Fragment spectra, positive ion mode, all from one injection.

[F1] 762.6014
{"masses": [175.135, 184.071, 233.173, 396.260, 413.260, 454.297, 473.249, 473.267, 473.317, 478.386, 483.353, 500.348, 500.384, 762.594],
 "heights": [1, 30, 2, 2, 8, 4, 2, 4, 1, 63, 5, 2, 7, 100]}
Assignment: Tentative composition C42H85NO8P+. RT = 579 s

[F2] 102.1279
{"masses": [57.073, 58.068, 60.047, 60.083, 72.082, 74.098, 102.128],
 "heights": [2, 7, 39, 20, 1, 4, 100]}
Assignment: Tentative composition C6H16N+. RT = 584 s

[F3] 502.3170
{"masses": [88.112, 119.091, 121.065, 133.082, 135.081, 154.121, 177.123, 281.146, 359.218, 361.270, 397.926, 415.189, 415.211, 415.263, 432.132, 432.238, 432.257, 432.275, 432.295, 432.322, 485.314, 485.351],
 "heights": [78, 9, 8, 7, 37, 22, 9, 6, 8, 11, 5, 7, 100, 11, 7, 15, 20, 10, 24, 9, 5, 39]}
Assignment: By mass alone: 135.081 C9H11O+, 121.065 C8H9O+, 88.112 C5H14N+. RT = 648 s

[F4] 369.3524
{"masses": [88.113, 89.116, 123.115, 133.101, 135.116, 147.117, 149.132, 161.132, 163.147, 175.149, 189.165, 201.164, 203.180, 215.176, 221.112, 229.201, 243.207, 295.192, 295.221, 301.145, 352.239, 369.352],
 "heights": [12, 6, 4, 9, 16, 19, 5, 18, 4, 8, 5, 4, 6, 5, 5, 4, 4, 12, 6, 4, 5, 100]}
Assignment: Ion formula C27H45+; adduct and structure open. RT = 659 s

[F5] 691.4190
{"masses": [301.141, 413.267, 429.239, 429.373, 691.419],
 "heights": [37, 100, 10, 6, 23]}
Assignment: Tentative composition C40H60NaO8+. This scan alone may not settle the call. RT = 673 s

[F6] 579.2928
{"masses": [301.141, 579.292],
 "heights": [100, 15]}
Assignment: Ion formula C32H44NaO8+; adduct and structure open. This scan alone may not settle the call. RT = 687 s

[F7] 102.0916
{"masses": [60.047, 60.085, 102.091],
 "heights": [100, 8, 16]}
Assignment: Tentative composition C5H12NO+. Some main peaks are unassigned, so the spectrum may be mixed. RT = 1012 s

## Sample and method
Organism: Mus musculus
Genotype: ABCA1/ABCG1 double knockout, macrophage specific (LysM Cre)
Sex: female
Material: retinal tissue
Method: QTOF positive mode
Time: 1 year old
Data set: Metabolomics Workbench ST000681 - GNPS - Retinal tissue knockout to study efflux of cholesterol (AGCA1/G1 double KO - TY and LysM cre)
